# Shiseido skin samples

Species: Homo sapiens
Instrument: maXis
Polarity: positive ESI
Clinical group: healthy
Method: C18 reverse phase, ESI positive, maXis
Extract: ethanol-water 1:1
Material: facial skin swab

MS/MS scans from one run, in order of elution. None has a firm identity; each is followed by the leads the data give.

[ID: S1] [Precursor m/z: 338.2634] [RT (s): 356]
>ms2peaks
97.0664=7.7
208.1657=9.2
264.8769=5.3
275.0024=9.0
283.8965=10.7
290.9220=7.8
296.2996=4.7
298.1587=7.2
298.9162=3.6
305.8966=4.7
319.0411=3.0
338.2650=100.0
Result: The ion is C18H37NNaO3+. This ion alone may not settle the call.

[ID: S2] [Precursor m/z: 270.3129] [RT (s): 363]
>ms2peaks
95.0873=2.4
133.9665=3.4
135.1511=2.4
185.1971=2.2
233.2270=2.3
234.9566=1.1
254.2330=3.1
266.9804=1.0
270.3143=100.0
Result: Ion formula probably C18H40N+. This scan alone may not settle the call.

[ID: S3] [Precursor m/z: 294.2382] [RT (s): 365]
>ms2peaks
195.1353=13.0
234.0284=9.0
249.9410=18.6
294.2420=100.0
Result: Ion formula probably C16H33NNaO2+. This ion alone may not settle the call.

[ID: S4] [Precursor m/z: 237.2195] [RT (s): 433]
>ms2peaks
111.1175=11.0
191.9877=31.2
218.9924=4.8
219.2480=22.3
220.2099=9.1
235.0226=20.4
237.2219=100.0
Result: Ion formula probably C16H29O+. This scan alone may not settle the call.

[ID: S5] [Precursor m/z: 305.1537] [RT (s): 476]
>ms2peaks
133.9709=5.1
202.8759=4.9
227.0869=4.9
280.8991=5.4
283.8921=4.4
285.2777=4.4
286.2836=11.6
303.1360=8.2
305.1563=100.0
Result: Ion formula probably C16H22ClN4+.

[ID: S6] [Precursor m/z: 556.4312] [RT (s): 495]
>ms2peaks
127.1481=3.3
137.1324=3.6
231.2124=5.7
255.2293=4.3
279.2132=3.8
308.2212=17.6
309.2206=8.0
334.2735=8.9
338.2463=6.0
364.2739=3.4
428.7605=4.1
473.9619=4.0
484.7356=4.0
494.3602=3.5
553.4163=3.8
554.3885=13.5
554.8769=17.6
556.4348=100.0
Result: By mass alone: 127.1481 C9H19+.

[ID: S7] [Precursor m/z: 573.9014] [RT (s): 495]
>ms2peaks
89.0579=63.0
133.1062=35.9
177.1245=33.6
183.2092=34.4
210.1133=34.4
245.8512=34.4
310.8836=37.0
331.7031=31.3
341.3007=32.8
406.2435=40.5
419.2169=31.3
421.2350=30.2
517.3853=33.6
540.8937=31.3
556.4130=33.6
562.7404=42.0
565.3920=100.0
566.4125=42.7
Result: By mass alone: 89.0579 C4H9O2+.

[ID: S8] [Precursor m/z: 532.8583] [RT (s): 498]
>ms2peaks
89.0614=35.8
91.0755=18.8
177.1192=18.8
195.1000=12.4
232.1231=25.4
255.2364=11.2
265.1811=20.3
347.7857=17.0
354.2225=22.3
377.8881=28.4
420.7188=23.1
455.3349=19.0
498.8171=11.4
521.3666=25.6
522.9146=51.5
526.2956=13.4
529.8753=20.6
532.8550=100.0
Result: By mass alone: 91.0755 C4H11O2+, 89.0614 C4H9O2+.

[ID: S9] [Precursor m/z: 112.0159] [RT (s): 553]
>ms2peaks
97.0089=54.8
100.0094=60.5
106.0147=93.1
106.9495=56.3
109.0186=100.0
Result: The ion is CH7NO3P+. Some main peaks are unassigned, so the spectrum may be mixed.

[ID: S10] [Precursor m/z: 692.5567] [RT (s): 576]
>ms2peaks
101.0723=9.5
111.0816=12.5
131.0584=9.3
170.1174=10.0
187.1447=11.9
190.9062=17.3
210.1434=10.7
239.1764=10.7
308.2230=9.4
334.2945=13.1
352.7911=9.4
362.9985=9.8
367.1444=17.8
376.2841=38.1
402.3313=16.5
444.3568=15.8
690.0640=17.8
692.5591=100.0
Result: By mass alone: 101.0723 C4H9N2O+.
